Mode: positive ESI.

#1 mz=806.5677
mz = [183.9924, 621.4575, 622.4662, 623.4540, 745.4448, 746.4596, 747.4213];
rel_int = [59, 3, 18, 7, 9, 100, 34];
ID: Tentative composition C46H81NO8P+. Some main peaks are unassigned, so the spectrum may be mixed. RT 17.7 min.

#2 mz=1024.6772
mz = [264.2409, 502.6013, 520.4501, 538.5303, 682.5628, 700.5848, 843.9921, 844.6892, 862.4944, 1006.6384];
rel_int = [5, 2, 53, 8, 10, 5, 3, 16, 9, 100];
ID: Tentative composition C52H98NO18+. This scan alone may not settle the call. RT 17.8 min.

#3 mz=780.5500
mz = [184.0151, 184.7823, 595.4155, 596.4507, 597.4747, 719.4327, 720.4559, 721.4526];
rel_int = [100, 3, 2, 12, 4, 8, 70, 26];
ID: Likely formula C44H78NO8P ([M+H]+, ion C44H79NO8P+). RT 17.8 min.

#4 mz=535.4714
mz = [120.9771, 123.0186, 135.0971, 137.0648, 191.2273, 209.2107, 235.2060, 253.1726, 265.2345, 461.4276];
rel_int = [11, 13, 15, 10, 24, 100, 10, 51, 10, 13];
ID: Composition C34H63O4+; not identified further. This scan alone may not settle the call. Some main peaks are unassigned, so the spectrum may be mixed. RT 18.1 min.

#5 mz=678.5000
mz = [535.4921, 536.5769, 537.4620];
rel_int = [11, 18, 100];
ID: Tentative composition C44H69ClNO2+. This scan alone may not settle the call. RT 18.1 min.

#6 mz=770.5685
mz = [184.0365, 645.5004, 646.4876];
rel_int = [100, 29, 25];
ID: Tentative composition C43H81NO8P+. RT 18.2 min.
Annotated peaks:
- m/z 645.5004 C40H70O4P+
- m/z 184.0365 C4H11NO5P+

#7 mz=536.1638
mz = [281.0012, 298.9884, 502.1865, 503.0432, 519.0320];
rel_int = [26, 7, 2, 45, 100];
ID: Likely siloxane background ion. This scan alone may not settle the call. (p = 0.93). RT 18.5 min.

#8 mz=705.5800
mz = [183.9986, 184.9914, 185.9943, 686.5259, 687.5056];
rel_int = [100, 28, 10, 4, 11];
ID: Tentative composition C40H82O7P+. This scan alone may not settle the call. RT 18.6 min.

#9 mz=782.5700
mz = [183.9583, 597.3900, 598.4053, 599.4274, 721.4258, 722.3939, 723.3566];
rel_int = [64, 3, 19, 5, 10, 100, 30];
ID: Tentative composition C44H81NO8P+. This scan alone may not settle the call. Some main peaks are unassigned, so the spectrum may be mixed. RT 19.2 min.

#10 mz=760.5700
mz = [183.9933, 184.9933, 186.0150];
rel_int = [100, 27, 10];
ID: Tentative composition C45H78NO8+. This scan alone may not settle the call. Some main peaks are unassigned, so the spectrum may be mixed. RT 19.2 min.

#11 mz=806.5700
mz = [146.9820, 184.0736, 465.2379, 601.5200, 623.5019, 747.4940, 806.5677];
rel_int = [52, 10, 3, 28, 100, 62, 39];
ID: Probably PC 36:3, C44H82NO8P, as [M+Na]+. (p = 0.84). RT 19.3 min.
Annotated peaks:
- m/z 806.5677 precursor
- m/z 747.4940 C41H73NaO8P+ (C3H9N lost)
- m/z 601.5200 C39H69O4+
- m/z 146.9820 C2H5NaO4P+

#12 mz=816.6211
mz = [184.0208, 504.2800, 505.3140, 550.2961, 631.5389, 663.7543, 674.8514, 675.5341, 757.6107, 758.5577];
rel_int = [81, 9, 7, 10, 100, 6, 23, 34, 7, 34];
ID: Tentative composition C44H87N3O8P+. This ion alone may not settle the call. RT 19.3 min.

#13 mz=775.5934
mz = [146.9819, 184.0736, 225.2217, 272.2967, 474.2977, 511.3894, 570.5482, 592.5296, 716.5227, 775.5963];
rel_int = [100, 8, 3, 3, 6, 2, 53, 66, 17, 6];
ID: Tentative composition C42H84N2O8P+. This scan alone may not settle the call. (p = 0.67). RT 19.5 min.
Annotated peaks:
- m/z 775.5963 precursor
- m/z 716.5227 C39H75NO8P+ (C3H9N lost)
- m/z 592.5296 C37H70NO4+
- m/z 474.2977 C24H45NO6P+
- m/z 184.0736 C5H15NO4P+

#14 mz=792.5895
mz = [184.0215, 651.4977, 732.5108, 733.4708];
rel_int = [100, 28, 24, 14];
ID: Tentative composition C46H83NO7P+. This scan alone may not settle the call. Some main peaks are unassigned, so the spectrum may be mixed. RT 19.5 min.

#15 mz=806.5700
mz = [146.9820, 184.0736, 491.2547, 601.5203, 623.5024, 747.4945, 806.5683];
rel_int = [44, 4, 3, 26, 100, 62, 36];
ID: Probably PC 36:3, C44H82NO8P, as [M+Na]+. (p = 0.84). RT 19.6 min.
Annotated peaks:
- m/z 806.5683 precursor
- m/z 747.4945 C41H73NaO8P+ (C3H9N lost)
- m/z 601.5203 C39H69O4+
- m/z 146.9820 C2H5NaO4P+

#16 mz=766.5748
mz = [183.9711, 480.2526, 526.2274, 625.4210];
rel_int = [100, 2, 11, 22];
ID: Composition C44H81NO7P+; not identified further. This scan alone may not settle the call. Some main peaks are unassigned, so the spectrum may be mixed. RT 19.7 min.

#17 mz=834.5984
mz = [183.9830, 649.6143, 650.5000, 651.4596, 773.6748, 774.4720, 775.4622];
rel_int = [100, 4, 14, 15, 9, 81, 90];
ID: Tentative composition C48H85NO8P+. This scan alone may not settle the call. Some main peaks are unassigned, so the spectrum may be mixed. RT 19.8 min.

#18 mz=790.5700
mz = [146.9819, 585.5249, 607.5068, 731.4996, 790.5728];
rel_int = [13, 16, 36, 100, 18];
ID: Likely formula C44H82NO7P ([M+Na]+, ion C44H82NNaO7P+). Class: Glycerophospholipids. (p = 0.77). RT 20.1 min.
Annotated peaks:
- m/z 790.5728 precursor
- m/z 731.4996 C41H73NaO7P+ (C3H9N lost)
- m/z 585.5249 C39H69O3+
- m/z 146.9819 C2H5NaO4P+

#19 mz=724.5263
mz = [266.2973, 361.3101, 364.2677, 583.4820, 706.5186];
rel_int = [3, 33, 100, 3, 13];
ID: Tentative composition C41H75NO7P+. RT 20.2 min.

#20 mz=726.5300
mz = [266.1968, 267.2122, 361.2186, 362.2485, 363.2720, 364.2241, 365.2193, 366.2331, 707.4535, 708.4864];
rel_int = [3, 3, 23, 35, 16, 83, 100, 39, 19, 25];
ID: Tentative composition C41H75NO7P+. What was isolated is the M+2 isotope of that ion. RT 20.2 min.

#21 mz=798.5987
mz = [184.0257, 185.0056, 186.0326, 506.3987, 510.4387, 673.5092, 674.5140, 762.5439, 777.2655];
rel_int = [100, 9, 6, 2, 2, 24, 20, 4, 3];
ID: Tentative composition C45H85NO8P+. This scan alone may not settle the call. RT 20.2 min.

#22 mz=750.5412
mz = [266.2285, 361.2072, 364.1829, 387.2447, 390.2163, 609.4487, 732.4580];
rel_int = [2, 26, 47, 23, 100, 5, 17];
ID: Tentative composition C43H77NO7P+. This scan alone may not settle the call. (p = 0.79). RT 20.3 min.

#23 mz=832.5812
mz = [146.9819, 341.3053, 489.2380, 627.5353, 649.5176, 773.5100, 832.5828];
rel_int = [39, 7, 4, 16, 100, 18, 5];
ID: Tentatively the lipid PC 38:4 (C46H84NO8P, [M+Na]+). (p = 0.50). RT 20.8 min.
Annotated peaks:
- m/z 832.5828 precursor
- m/z 773.5100 C43H75NaO8P+ (C3H9N lost)
- m/z 627.5353 C41H71O4+
- m/z 489.2380 C25H39NaO6P+
- m/z 341.3053 C21H41O3+
- m/z 146.9819 C2H5NaO4P+

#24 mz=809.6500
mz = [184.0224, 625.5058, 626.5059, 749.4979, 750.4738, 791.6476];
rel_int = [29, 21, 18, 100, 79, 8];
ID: Tentative composition C47H90N2O6P+. This scan alone may not settle the call. Some main peaks are unassigned, so the spectrum may be mixed. RT 21.0 min.

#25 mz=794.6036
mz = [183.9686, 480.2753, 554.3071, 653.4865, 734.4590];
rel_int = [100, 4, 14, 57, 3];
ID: Composition C46H85NO7P+; not identified further. This scan alone may not settle the call. Some main peaks are unassigned, so the spectrum may be mixed. RT 21.1 min.

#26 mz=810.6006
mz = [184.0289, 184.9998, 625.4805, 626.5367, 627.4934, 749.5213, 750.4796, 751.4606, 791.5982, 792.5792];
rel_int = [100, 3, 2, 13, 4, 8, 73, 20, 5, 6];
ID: Tentative composition C46H85NO8P+. RT 21.1 min.

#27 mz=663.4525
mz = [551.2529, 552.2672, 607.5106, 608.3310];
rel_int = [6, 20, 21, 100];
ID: Composition C42H64O4P+; not identified further. This scan alone may not settle the call. Some main peaks are unassigned, so the spectrum may be mixed. RT 21.2 min.

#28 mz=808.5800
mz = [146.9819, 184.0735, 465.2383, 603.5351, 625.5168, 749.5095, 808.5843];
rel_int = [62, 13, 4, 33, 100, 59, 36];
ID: Tentative composition C44H84NNaO8P+. Class: Glycerophospholipids. (p = 0.64). RT 21.2 min.
Annotated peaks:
- m/z 808.5843 precursor
- m/z 749.5095 C41H75NaO8P+ (C3H9N lost)
- m/z 603.5351 C39H71O4+
- m/z 146.9819 C2H5NaO4P+

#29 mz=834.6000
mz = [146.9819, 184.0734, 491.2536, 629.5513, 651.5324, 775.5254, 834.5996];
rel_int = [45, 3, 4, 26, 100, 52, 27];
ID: Tentative composition C46H86NNaO8P+. Class: Glycerophospholipids. (p = 0.59). RT 21.4 min.
Annotated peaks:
- m/z 834.5996 precursor
- m/z 775.5254 C43H77NaO8P+ (C3H9N lost)
- m/z 629.5513 C41H73O4+
- m/z 146.9819 C2H5NaO4P+

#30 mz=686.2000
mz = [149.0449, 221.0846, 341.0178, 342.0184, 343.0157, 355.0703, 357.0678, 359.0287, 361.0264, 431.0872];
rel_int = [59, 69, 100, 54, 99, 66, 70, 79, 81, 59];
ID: By mass alone: 149.0449 C5H9O5+. Formula: undetermined. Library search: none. RT 21.6 min.

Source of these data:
Sample origin: Homo sapiens
Acquired on: LTQ Velos ETD
Method: LC-MS/MS lipidomics, positive mode
Clinical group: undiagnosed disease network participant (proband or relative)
Material: blood plasma
Study: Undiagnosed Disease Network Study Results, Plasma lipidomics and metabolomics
